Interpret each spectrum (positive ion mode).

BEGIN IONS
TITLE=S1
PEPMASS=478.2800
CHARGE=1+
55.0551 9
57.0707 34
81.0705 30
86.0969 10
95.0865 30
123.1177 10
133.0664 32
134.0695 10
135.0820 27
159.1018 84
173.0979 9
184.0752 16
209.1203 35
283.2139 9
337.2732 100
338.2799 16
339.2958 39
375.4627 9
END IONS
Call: Best ion formula, uncertain: C26H40NO7+. Elutes at 4.7 min.
Peak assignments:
- 337.2732 C21H37O3+
- 209.1203 C15H15N+•
- 184.0752 C12H10NO+
- 159.1018 C8H15O3+
- 123.1177 C9H15+
- 95.0865 C7H11+
- 81.0705 C6H9+
- 57.0707 C4H9+
- 55.0551 C4H7+

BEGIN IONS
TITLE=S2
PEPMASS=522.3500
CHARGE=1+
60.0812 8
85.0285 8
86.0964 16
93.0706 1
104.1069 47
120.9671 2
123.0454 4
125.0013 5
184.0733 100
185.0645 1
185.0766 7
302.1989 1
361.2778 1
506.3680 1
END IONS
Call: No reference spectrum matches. Formula: undetermined. Fragments with one fitting formula: 104.1069 C5H14NO+, 86.0964 C5H12N+, 85.0285 C4H5O2+, 60.0812 C3H10N+. Often a marker: 104.1069 (choline); isomers are possible. Elutes at 4.8 min.

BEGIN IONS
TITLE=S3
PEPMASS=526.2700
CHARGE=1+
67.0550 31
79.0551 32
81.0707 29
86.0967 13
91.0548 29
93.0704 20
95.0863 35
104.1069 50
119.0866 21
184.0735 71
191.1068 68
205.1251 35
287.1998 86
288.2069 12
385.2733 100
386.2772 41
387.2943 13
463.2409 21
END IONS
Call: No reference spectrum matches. Formula: undetermined. Fragments with one fitting formula: 104.1069 C5H14NO+, 95.0863 C7H11+, 93.0704 C7H9+, 91.0548 C7H7+, 86.0967 C5H12N+, 81.0707 C6H9+, 79.0551 C6H7+, 67.0550 C5H7+. Often a marker: 104.1069 (choline), 91.0548 (benzyl or tropylium); isomers are possible. Elutes at 4.9 min.

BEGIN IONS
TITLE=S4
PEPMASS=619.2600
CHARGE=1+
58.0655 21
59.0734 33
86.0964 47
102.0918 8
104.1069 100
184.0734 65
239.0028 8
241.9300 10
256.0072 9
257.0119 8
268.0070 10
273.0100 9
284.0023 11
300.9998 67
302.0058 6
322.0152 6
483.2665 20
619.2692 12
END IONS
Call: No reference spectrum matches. Formula: undetermined. Fragments with one fitting formula: 104.1069 C5H14NO+, 102.0918 C5H12NO+, 86.0964 C5H12N+, 58.0655 C3H8N+. Often a marker: 104.1069 (choline); isomers are possible. Elutes at 5.0 min.

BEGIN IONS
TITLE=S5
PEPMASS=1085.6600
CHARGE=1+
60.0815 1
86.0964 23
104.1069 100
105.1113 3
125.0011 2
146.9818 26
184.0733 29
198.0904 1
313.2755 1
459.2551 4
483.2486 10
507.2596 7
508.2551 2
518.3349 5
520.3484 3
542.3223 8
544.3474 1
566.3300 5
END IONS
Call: Best ion formula, uncertain: C54H100N2NaO14P2+. Elutes at 5.1 min.
Peak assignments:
- 146.9818 C2H5NaO4P+
- 104.1069 C5H14NO+
- 86.0964 C5H12N+

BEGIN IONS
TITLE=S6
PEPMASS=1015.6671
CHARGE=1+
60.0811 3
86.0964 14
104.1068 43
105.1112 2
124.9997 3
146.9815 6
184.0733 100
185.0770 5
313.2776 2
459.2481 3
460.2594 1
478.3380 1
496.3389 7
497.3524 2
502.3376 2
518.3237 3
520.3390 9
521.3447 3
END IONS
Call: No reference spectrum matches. Formula: undetermined. Fragments with one fitting formula: 104.1068 C5H14NO+, 86.0964 C5H12N+. Often a marker: 104.1068 (choline); isomers are possible. Elutes at 5.1 min.

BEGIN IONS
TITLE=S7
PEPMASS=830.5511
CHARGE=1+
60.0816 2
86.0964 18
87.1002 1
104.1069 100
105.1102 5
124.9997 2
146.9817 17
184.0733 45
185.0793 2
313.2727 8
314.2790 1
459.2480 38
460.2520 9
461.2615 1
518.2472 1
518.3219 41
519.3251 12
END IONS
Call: Tentatively CCCCCCCCCCCCCCCC(=O)OCC(COP(=O)([O-])OCC[N+](C)(C)C)OC(=O)CCCCCCCC1OOC(CCCCCCCC)O1 or a related isomer (C42H82NO11P, [M+Na]+). Elutes at 5.1 min.
Peak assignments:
- 313.2727 C19H37O3+
- 146.9817 C2H5NaO4P+
- 104.1069 C5H14NO+
- 86.0964 C5H12N+
Candidates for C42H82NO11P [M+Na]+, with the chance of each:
- CCCCCCCCCCCCCCCC(=O)OCC(COP(=O)([O-])OCC[N+](C)(C)C)OC(=O)CCCCCCCC1OOC(CCCCCCCC)O1 (0.38)
- none of these (0.62)

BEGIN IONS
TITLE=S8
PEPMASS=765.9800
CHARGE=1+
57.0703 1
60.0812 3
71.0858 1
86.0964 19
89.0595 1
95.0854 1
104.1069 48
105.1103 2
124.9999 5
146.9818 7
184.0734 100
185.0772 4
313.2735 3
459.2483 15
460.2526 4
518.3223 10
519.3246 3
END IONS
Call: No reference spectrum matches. Formula: undetermined. Fragments with one fitting formula: 104.1069 C5H14NO+, 86.0964 C5H12N+. Often a marker: 104.1069 (choline); isomers are possible. Elutes at 5.1 min.

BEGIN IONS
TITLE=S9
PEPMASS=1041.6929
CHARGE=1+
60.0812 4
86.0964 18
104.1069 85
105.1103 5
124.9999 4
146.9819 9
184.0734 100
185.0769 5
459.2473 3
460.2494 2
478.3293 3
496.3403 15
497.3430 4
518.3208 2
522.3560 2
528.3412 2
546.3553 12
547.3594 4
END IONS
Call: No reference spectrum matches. Formula: undetermined. Fragments with one fitting formula: 104.1069 C5H14NO+, 86.0964 C5H12N+. Often a marker: 104.1069 (choline); isomers are possible. Elutes at 5.1 min.

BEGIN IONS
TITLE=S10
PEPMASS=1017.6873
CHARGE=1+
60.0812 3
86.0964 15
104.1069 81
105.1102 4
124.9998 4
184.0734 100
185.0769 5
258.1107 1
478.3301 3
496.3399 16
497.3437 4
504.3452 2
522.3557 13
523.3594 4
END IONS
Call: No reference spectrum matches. Formula: undetermined. Fragments with one fitting formula: 104.1069 C5H14NO+, 86.0964 C5H12N+. Often a marker: 104.1069 (choline); isomers are possible. Elutes at 5.1 min.

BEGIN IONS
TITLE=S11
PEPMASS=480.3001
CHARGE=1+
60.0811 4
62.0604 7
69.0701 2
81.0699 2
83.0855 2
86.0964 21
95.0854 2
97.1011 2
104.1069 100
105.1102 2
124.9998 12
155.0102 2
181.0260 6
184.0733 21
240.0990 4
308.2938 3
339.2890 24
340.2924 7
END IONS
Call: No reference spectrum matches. Ranked ion formulas (unconfirmed): C23H48NO5P2+, score 0.11. Fragments with one fitting formula: 104.1069 C5H14NO+, 86.0964 C5H12N+, 62.0604 C2H8NO+. Often a marker: 104.1069 (choline); isomers are possible. Elutes at 5.2 min.

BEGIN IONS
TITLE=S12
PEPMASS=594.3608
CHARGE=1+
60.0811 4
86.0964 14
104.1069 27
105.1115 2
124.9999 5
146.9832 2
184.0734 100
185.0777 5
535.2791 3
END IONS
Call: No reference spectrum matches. Formula: undetermined. Fragments with one fitting formula: 104.1069 C5H14NO+, 86.0964 C5H12N+. Often a marker: 104.1069 (choline); isomers are possible. Elutes at 5.2 min.

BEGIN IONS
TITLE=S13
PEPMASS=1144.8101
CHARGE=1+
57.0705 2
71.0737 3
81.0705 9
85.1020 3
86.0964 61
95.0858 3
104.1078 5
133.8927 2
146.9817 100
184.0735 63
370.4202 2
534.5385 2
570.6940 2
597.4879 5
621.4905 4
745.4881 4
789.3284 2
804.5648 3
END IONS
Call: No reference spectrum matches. Formula: undetermined. Fragments with one fitting formula: 104.1078 C5H14NO+, 86.0964 C5H12N+, 81.0705 C6H9+. Elutes at 5.3 min.

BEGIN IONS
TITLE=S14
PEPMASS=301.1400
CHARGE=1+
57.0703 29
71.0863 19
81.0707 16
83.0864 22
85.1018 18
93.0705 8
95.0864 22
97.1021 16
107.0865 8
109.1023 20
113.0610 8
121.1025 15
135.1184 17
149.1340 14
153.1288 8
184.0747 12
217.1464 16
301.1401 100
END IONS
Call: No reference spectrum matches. Formula: undetermined. Fragments with one fitting formula: 107.0865 C8H11+, 97.1021 C7H13+, 95.0864 C7H11+, 93.0705 C7H9+, 85.1018 C6H13+, 83.0864 C6H11+, 81.0707 C6H9+, 71.0863 C5H11+, 57.0703 C4H9+. Elutes at 5.3 min.

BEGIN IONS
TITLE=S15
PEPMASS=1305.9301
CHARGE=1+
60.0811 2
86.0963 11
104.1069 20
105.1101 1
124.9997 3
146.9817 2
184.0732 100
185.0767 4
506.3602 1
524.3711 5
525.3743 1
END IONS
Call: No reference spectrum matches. Formula: undetermined. Fragments with one fitting formula: 104.1069 C5H14NO+, 86.0963 C5H12N+. Often a marker: 104.1069 (choline); isomers are possible. Elutes at 5.3 min.

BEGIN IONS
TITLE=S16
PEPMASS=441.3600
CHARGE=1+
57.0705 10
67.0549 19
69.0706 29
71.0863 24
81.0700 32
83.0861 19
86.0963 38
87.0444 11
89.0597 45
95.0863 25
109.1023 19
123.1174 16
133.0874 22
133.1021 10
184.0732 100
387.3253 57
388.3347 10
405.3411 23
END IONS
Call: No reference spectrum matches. Formula: undetermined. Fragments with one fitting formula: 133.1021 C10H13+, 123.1174 C9H15+, 95.0863 C7H11+, 89.0597 C4H9O2+, 87.0444 C4H7O2+, 86.0963 C5H12N+, 83.0861 C6H11+, 81.0700 C6H9+, 71.0863 C5H11+, 69.0706 C5H9+, 67.0549 C5H7+, 57.0705 C4H9+. Often a marker: 89.0597 (polyethylene glycol unit); isomers are possible. Elutes at 5.4 min.

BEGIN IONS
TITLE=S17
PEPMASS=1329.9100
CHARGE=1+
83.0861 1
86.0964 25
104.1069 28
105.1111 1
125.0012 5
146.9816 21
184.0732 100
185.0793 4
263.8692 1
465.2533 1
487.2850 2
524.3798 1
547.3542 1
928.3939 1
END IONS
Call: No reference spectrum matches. Formula: undetermined. Fragments with one fitting formula: 104.1069 C5H14NO+, 86.0964 C5H12N+. Often a marker: 104.1069 (choline); isomers are possible. Elutes at 5.4 min.

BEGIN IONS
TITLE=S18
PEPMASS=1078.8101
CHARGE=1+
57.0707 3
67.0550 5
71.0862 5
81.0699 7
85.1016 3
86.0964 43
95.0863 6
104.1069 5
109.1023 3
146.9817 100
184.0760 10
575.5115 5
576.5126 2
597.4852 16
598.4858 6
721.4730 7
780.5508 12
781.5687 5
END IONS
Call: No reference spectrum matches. Formula: undetermined. Fragments with one fitting formula: 104.1069 C5H14NO+, 95.0863 C7H11+, 86.0964 C5H12N+, 81.0699 C6H9+, 67.0550 C5H7+. Elutes at 5.4 min.

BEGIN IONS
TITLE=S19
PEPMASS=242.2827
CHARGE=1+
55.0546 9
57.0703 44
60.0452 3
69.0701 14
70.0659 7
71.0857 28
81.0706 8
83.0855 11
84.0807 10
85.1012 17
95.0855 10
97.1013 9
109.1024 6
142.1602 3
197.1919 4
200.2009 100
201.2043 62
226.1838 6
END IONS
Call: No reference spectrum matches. Formula: undetermined. Fragments with one fitting formula: 85.1012 C6H13+, 71.0857 C5H11+, 57.0703 C4H9+. Elutes at 5.4 min.

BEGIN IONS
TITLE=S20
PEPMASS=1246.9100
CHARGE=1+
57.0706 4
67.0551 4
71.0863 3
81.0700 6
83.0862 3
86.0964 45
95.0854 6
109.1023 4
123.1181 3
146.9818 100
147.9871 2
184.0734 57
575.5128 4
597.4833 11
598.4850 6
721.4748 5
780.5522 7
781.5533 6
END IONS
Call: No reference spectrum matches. Formula: undetermined. Fragments with one fitting formula: 95.0854 C7H11+, 86.0964 C5H12N+, 81.0700 C6H9+. Elutes at 5.4 min.

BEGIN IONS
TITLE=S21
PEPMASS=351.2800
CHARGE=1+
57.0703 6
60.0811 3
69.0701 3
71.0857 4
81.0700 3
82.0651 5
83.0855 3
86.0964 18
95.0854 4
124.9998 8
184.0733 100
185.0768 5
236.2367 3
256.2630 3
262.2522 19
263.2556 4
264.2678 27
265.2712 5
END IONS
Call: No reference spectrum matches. Formula: undetermined. Fragments with one fitting formula: 86.0964 C5H12N+, 82.0651 C5H8N+, 57.0703 C4H9+. Elutes at 5.5 min.

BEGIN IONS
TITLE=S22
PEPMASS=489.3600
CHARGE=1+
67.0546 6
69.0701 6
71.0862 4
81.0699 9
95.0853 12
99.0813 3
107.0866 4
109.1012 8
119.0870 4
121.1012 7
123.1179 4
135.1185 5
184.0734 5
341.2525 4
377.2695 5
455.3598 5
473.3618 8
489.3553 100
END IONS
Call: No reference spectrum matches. Formula: undetermined. Fragments with one fitting formula: 121.1012 C9H13+, 109.1012 C8H13+, 99.0813 C6H11O+, 95.0853 C7H11+, 81.0699 C6H9+, 71.0862 C5H11+, 69.0701 C5H9+, 67.0546 C5H7+. Elutes at 5.5 min.

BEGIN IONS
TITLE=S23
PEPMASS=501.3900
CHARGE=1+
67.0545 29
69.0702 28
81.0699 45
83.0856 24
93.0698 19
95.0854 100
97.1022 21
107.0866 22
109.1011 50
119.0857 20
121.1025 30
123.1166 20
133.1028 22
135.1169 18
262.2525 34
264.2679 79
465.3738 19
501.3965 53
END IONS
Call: Best ion formula, uncertain: C32H53O4+. Elutes at 5.5 min.
Peak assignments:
- 501.3965 precursor
- 465.3738 C32H49O2+ loss of 2 H2O
- 135.1169 C10H15+
- 123.1166 C9H15+
- 119.0857 C9H11+
- 109.1011 C8H13+
- 95.0854 C7H11+
- 93.0698 C7H9+
- 83.0856 C6H11+
- 81.0699 C6H9+
- 69.0702 C5H9+
- 67.0545 C5H7+

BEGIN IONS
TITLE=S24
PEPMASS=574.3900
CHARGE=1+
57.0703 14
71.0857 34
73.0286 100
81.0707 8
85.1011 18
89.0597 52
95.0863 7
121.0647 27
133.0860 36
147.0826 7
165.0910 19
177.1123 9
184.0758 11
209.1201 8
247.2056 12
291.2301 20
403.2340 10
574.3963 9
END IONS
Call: Tentatively CCCCCCCCCc1ccc(OCCOCCOCCOCCOCCOCCOCCC(=O)O)cc1 or a related isomer (C30H52O9, [M+NH4]+). Elutes at 5.5 min.
Peak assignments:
- 574.3963 precursor
- 403.2340 C20H35O8+
- 291.2301 C19H31O2+
- 247.2056 C17H27O+
- 184.0758 C12H10NO+
- 177.1123 C8H17O4+
- 165.0910 C10H13O2+
- 133.0860 C6H13O3+
- 121.0647 C8H9O+
- 95.0863 C7H11+
- 89.0597 C4H9O2+
- 85.1011 C6H13+
- 81.0707 C6H9+
- 73.0286 C3H5O2+
- 71.0857 C5H11+
- 57.0703 C4H9+
Candidates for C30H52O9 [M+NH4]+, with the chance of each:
- CCCCCCCCCc1ccc(OCCOCCOCCOCCOCCOCCOCCC(=O)O)cc1 (0.21)
- CCCCCCCCCc1ccc(OCCOCCOCCOCCOCCOCCOCCOC=O)cc1 (in silico) (0.05)
- none of these (0.74)

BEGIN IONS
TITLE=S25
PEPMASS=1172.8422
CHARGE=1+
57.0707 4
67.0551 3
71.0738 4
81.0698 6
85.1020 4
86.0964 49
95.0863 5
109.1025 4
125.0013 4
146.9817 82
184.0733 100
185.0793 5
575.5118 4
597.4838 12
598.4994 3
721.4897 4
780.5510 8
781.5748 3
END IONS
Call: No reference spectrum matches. Formula: undetermined. Fragments with one fitting formula: 86.0964 C5H12N+, 81.0698 C6H9+. Elutes at 5.5 min.

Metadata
Organism: Homo sapiens
Mass spectrometer: Q Exactive
Study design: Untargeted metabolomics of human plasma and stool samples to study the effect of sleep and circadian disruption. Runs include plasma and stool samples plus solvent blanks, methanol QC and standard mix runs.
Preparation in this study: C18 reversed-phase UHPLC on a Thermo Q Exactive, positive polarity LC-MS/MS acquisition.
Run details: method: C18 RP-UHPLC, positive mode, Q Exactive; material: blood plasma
Data set: ONR HumanStudy
